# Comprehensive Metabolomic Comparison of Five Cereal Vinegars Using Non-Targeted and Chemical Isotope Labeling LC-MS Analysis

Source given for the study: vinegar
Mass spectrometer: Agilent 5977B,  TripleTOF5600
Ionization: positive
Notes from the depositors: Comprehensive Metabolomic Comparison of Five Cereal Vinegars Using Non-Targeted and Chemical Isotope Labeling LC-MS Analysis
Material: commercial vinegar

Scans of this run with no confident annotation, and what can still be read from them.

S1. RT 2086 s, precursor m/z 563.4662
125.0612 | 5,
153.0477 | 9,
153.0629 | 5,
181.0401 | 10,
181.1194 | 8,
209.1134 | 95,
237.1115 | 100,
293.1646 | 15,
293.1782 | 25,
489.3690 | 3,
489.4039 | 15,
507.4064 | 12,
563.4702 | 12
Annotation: Composition C35H63O5+; not identified further. A better scan would help confirm this.

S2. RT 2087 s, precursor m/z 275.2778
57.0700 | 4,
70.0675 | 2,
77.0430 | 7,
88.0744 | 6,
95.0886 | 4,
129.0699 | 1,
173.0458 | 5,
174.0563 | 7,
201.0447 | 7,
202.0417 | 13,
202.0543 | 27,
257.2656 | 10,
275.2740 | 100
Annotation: By mass alone: 57.0700 C4H9+. Formula: undetermined. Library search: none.

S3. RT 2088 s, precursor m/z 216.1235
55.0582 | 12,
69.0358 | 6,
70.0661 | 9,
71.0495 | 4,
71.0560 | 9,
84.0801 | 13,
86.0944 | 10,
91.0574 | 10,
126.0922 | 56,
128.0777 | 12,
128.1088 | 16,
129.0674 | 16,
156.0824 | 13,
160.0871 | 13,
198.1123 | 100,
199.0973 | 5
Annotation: Best ion formula, uncertain: C10H18NO4+. The call may need more than this one scan. (p = 0.75).
Peak assignments: 70.0661 = C4H8N+ (loss of C6H10O4) | 71.0495 = C4H7O+ (loss of C6H11NO3) | 84.0801 = C5H10N+ (loss of C5H8O4) | 126.0922 = C7H12NO+ (loss of C3H6O3) | 198.1123 = C10H16NO3+ (loss of H2O) | 199.0973 = C10H15O4+ (loss of NH3)

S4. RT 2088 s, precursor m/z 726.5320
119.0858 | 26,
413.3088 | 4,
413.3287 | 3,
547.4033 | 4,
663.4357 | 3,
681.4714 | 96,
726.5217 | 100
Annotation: By mass alone: 119.0858 C9H11+. Formula candidates: C44H72NO7+, score 0.13. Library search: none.

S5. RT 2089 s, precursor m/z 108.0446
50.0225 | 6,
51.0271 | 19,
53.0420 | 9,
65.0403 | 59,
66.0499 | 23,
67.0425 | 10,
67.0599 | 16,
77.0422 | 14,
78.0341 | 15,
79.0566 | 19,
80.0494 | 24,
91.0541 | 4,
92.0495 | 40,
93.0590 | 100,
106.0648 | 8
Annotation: Ion C6H6NO+, likely [M+H]+ of C6H5NO; structure open. Much of the strong signal is not assigned to this ion.

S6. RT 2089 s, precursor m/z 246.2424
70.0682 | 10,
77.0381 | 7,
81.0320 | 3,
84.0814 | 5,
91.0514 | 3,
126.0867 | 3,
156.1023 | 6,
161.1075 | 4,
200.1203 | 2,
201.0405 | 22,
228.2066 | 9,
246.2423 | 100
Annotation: Best ion formula, uncertain: C14H32NO2+.

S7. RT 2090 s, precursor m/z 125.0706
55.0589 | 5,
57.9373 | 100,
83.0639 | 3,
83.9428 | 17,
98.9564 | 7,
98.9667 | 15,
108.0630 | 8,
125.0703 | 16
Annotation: Best ion formula, uncertain: C6H9N2O+. This ion alone may not settle the call. Much of the strong signal is not assigned to this ion.

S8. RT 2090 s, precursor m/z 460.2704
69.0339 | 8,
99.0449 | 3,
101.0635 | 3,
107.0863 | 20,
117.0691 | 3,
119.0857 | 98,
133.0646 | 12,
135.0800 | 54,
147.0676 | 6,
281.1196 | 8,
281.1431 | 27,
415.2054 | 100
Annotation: By mass alone: 119.0857 C9H11+, 107.0863 C8H11+. Formula: undetermined. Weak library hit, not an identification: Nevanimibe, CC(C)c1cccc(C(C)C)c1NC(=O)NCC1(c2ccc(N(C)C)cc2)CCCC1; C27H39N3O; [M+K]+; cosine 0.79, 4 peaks.

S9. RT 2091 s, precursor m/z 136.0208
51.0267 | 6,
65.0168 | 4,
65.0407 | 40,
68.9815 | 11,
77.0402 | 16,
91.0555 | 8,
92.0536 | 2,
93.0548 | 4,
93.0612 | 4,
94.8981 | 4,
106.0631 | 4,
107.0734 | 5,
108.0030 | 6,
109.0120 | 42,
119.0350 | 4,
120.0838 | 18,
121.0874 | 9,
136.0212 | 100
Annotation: Composition C7H6NS+; not identified further. A better scan would help confirm this.

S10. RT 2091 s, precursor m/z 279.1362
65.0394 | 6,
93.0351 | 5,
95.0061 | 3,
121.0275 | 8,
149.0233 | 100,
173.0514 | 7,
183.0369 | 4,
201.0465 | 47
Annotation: By mass alone: 65.0394 C5H5+. Formula candidates: C11H23N2O4S+, score 0.08. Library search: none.

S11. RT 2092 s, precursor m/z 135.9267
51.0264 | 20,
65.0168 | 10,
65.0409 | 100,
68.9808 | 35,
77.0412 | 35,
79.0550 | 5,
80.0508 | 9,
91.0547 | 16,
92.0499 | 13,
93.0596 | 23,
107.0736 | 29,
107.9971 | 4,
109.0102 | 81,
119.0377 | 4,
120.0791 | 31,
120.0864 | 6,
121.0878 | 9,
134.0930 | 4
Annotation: Formula: undetermined. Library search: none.

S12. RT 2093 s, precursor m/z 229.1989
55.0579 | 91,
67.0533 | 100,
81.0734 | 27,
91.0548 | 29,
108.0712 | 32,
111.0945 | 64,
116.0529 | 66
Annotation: Best ion formula, uncertain: C13H26NO2+. What was isolated is the M+1 isotope of that ion.

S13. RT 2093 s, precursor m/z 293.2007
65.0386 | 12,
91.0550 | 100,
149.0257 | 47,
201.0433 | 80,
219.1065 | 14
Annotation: By mass alone: 91.0550 C7H7+, 65.0386 C5H5+. Commonly read as 91.0550 (benzyl or tropylium), though other structures fit. Formula: undetermined. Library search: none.

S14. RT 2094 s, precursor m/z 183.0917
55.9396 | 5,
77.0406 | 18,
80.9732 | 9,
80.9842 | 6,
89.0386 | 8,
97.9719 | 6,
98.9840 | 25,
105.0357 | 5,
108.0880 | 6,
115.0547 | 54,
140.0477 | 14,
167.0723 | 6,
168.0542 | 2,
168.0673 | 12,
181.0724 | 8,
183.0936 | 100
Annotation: Ion C12H11N2+, likely [M+H]+ of C12H10N2; structure open.

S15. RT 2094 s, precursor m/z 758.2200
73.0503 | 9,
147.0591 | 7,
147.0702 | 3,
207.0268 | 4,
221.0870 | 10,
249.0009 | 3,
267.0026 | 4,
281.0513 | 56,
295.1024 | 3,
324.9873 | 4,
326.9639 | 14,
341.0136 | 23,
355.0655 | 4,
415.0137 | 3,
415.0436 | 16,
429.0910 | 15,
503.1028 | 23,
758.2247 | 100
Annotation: Likely siloxane background ion. (p = 0.95)
